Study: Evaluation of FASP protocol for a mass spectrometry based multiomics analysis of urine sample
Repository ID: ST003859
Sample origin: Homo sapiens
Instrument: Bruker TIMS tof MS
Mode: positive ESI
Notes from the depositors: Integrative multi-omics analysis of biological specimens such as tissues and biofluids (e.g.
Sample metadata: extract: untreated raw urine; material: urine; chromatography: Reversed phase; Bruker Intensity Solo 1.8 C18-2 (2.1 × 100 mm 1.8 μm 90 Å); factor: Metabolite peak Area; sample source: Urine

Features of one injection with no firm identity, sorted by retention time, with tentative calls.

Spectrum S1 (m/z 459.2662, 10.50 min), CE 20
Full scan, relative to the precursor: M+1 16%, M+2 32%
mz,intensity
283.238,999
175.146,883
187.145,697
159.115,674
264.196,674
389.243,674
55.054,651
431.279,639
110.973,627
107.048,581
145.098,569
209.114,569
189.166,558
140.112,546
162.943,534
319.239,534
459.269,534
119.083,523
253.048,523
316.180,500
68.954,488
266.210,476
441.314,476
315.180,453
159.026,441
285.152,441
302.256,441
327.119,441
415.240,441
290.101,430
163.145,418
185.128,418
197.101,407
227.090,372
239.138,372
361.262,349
Ion formula probably C27H39O6+. A better scan would help confirm this.

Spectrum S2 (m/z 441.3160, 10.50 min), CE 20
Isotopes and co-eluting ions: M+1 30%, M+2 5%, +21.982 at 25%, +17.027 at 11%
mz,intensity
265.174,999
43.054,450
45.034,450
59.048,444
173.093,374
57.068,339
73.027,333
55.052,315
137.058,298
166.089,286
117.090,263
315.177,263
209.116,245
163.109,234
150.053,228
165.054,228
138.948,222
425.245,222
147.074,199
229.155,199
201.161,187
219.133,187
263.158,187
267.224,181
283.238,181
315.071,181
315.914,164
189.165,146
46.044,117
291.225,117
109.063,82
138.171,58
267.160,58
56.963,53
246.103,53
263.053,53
Low-mass fragments fit 147.074 C5H11N2O3+, 73.027 C3H5O2+, 59.048 C3H7O+, 57.068 C4H9+, 45.034 C2H5O+, 43.054 C3H7+.

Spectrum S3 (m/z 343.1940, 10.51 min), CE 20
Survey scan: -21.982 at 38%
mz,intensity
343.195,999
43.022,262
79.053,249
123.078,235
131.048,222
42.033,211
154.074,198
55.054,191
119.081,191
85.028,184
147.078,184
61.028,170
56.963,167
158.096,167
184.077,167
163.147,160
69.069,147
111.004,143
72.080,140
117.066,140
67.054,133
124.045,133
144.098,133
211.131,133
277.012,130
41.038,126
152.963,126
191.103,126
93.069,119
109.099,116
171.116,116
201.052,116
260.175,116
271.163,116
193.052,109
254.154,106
Low-mass fragments fit 72.080 C4H10N+, 69.069 C5H9+, 61.028 C2H5O2+, 55.054 C4H7+, 42.033 C2H4N+, 41.038 C3H5+.

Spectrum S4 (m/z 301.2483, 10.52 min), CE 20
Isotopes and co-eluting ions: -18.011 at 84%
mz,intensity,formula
242.245,999,
301.248,857,C21H33O+ (precursor)
41.038,659,C3H5+
283.238,594,C21H31+ (H2O lost)
55.054,556,C4H7+
56.049,422,
135.114,422,
43.017,388,C2H3O+
43.054,388,C3H7+
199.147,331,C15H19+
159.115,323,C12H15+
243.250,297,
273.195,258,
284.240,250,
44.049,228,
163.145,215,
93.068,211,C7H9+
268.142,211,
65.037,207,C5H5+
130.076,207,
233.148,207,
67.055,198,C5H7+
116.060,198,
175.142,198,
81.071,194,C6H9+
88.076,185,
149.132,181,C11H17+
145.064,177,C10H9O+
147.115,177,C11H15+
205.155,177,C14H21O+ (C7H12 lost)
45.033,172,C2H5O+
89.059,172,
71.049,168,C4H7O+
240.070,168,
41.049,164,
71.085,164,C5H11+
The ion is C21H33O+. A better scan would help confirm this. Confidence 0.90.
Ranked candidates: Allylestrenol, C=CCC1(O)CCC2C3CCC4=CCCCC4C3CCC21C as [M+H]+ (0.07); C=C1CC2C3CCC4=CCCCC4C3CCC2(C)C1(O)CC as [M+H]+ (0.04); 3alpha-hydroxy-5alpha-pregnan-20-one, CC(=O)C1CCC2C3CCC4CC(O)CCC4(C)C3CCC12C as [M+H-H2O]+ (0.04); none of these (0.85)

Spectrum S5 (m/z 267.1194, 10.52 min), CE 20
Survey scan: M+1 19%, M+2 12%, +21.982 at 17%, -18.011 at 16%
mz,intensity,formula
45.032,999,C2H5O+
165.053,763,C9H9O3+
95.047,509,C6H7O+
55.052,407,
43.054,356,C3H7+
83.047,325,
205.117,325,
207.098,312,C12H15O3+ (C2H4O2 lost)
69.069,293,C5H9+
123.115,280,C9H15+
79.055,261,C6H7+
189.085,261,
43.016,255,C2H3O+
209.126,248,
248.176,248,
221.116,235,C13H17O3+ (CH2O2 lost)
123.043,216,C7H7O2+
249.112,210,C14H17O4+ (H2O lost)
208.169,204,
203.102,197,
179.068,185,C10H11O3+ (C4H8O2 lost)
146.033,146,
147.039,115,
151.111,70,C10H15O+
49.908,57,
101.022,57,C4H5O3+
103.077,57,
106.887,57,
138.170,57,
141.888,57,
214.186,57,
214.982,57,
254.994,57,
Ion formula probably C14H19O5+. A better scan would help confirm this. Confidence 0.82.

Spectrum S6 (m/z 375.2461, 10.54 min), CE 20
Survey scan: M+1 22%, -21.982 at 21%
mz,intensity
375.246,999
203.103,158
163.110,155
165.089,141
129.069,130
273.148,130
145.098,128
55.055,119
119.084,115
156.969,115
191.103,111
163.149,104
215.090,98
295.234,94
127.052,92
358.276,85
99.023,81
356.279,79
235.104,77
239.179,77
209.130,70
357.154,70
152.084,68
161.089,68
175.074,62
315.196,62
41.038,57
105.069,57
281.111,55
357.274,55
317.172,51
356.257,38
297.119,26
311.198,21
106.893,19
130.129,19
Tentative formulas, best first: C18H35N2O6+ (score 0.18, explains 72%). Low-mass fragments fit 163.149 C12H19+, 55.055 C4H7+, 41.038 C3H5+.

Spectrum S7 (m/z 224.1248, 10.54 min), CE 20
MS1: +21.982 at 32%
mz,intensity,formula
55.053,999,C4H7+
79.053,919,C6H7+
53.039,588,C4H5+
67.054,529,C5H7+
43.055,428,C3H7+
55.018,324,C3H3O+
45.033,306,C2H5O+
76.037,254,
56.049,237,C3H6N+
41.038,216,C3H5+
91.051,198,
107.044,174,
107.083,171,C8H11+
53.056,160,
207.171,157,
77.036,153,C6H5+
43.017,132,C2H3O+
128.060,132,
93.092,122,
131.082,122,
41.049,97,
68.065,94,
205.155,90,
57.088,87,
149.095,49,C10H13O+ (C2H5NO2 lost)
68.912,31,
71.970,31,
117.939,31,
167.805,31,
The ion is C12H18NO3+. A better scan would help confirm this. Confidence 0.94.

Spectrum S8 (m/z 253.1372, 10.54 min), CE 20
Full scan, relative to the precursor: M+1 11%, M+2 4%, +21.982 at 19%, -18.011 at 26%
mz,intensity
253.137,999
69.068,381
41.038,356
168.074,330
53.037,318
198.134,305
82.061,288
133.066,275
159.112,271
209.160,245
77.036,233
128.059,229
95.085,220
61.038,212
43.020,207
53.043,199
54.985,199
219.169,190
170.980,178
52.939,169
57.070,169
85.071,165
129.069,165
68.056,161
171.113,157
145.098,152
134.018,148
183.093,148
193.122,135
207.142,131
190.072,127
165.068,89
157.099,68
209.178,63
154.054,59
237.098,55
Low-mass fragments fit 69.068 C5H9+, 57.070 C4H9+, 41.038 C3H5+.

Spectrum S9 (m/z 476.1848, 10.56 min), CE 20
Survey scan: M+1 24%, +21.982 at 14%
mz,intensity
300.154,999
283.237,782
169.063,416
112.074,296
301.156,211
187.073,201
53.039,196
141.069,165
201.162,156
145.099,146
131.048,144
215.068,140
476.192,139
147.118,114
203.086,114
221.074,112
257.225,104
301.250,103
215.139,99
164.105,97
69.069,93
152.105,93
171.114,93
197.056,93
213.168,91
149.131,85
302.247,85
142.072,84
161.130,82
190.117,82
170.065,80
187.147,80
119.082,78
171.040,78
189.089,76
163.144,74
Losses from the precursor: C6H8O6 to 300.154. Low-mass fragments fit 69.069 C5H9+.

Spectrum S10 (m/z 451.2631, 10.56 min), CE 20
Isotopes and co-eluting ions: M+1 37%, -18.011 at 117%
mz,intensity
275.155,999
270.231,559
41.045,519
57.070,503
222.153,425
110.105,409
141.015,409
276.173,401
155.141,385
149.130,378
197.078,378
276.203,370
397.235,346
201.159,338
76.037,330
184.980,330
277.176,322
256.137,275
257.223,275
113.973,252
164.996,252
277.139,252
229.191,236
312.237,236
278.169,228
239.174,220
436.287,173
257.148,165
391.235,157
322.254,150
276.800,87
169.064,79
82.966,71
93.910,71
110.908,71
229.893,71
Losses from the precursor: 3 H2O to 397.235. Low-mass fragments fit 57.070 C4H9+.

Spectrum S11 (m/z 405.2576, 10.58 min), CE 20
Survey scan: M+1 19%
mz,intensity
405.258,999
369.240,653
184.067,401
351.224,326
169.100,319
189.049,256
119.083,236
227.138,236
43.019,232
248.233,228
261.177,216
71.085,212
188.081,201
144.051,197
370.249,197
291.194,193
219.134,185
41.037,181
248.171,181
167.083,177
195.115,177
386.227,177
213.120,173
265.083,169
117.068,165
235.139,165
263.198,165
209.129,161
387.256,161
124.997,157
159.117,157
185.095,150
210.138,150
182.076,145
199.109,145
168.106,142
Ion formula probably C24H37O5+. A better scan would help confirm this.

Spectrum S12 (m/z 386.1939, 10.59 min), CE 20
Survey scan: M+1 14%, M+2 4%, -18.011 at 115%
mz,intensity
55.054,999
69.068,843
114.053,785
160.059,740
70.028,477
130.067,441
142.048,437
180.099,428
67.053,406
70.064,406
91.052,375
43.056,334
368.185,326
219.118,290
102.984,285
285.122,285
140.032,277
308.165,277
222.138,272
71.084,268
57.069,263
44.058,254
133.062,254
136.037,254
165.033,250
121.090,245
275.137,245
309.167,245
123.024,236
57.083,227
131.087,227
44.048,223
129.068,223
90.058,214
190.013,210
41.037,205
Tentative formulas, best first: C19H32NO5S+ (score 0.30, explains 96%); C17H33NNaO5S+ (score 0.11, explains 96%). Losses from the precursor: H2O to 368.185. Low-mass fragments fit 71.084 C5H11+, 70.064 C4H8N+, 70.028 C3H4NO+, 69.068 C5H9+, 57.069 C4H9+, 55.054 C4H7+, 44.048 C2H6N+, 43.056 C3H7+, 41.037 C3H5+.

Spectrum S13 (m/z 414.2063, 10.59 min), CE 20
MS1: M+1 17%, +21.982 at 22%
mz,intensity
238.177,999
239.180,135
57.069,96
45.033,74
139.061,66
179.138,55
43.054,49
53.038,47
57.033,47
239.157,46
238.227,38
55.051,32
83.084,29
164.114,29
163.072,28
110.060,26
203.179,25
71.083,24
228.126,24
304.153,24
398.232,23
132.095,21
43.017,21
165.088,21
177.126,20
Losses from the precursor: C6H8O6 to 238.177. Low-mass fragments fit 57.069 C4H9+, 45.033 C2H5O+.

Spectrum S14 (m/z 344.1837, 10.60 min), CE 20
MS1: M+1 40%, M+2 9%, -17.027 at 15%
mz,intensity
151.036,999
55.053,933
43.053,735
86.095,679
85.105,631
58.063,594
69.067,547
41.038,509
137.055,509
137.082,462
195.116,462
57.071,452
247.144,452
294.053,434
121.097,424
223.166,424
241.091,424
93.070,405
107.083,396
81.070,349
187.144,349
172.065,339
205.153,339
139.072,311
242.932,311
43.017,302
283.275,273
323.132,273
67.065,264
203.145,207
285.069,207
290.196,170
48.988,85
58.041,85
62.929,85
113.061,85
Low-mass fragments fit 86.095 C5H12N+, 81.070 C6H9+, 58.063 C3H8N+, 57.071 C4H9+, 55.053 C4H7+, 43.053 C3H7+, 43.017 C2H3O+, 41.038 C3H5+.

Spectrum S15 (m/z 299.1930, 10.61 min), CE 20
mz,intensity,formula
130.048,999,C5H8NO3+
84.042,873,
56.047,323,C3H6N+
45.034,310,C2H5O+
69.068,289,C5H9+
147.076,237,C5H11N2O3+
91.048,212,C2H7N2O2+
56.057,200,
83.058,200,
79.052,191,C6H7+
171.089,178,
264.105,166,
55.019,163,C3H3O+
199.973,157,
187.144,151,C9H19N2O2+
130.066,141,C9H8N+
226.125,141,
265.152,129,C14H21N2O3+ (CH6O lost)
43.055,123,C3H7+
142.060,117,
53.002,114,C3HO+
57.034,111,C3H5O+
169.099,108,C13H13+
42.042,98,
143.083,98,
57.934,92,
133.062,86,
235.162,71,C10H23N2O4+ (C5H4 lost)
283.232,71,
171.073,65,
131.136,34,
96.904,28,
113.082,28,
132.032,28,
139.964,28,
155.845,28,
The ion is C15H27N2O4+. A better scan would help confirm this. Confidence 0.93. The spectrum may be mixed.

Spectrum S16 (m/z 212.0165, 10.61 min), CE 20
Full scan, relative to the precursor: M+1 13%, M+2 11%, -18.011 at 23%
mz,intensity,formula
167.991,999,C7H6NS2+ (C2H4O lost)
45.033,492,C2H5O+
194.006,392,C9H8NS2+ (H2O lost)
135.012,193,
212.017,167,C9H10NOS2+ (precursor)
165.976,161,C7H4NS2+ (C2H6O lost)
136.019,155,C7H6NS+ (C2H4OS lost)
168.993,125,
65.038,73,C5H5+
43.054,54,C3H7+
108.002,44,
195.008,43,
43.018,41,C2H3O+
124.021,40,C6H6NS+ (C3H4OS lost)
50.015,40,
81.070,31,
58.993,31,
53.039,28,
161.027,28,
77.037,27,
166.977,21,
122.004,21,
169.987,21,
109.010,21,
134.004,21,
[M+H]+ of C9H9NOS2; best candidate, uncertain: 2-(1,3-benzothiazol-2-ylsulfanyl)ethanol, OCCSc1nc2ccccc2s1. Likely class: Benzothiazoles. Confidence 0.63.
Ranked candidates for C9H9NOS2 [M+H]+: 2-(1,3-benzothiazol-2-ylsulfanyl)ethanol, OCCSc1nc2ccccc2s1 (0.63); none of these (0.37)
